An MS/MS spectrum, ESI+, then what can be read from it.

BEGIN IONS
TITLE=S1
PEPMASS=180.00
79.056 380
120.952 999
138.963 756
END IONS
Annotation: Reads as inorganic or metal-containing ion. This scan alone may not settle the call. Estimated probability 0.78. Observed at 6.2 min.

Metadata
Acquired on: ABI Sciex 5600 TripleTOF
Preparation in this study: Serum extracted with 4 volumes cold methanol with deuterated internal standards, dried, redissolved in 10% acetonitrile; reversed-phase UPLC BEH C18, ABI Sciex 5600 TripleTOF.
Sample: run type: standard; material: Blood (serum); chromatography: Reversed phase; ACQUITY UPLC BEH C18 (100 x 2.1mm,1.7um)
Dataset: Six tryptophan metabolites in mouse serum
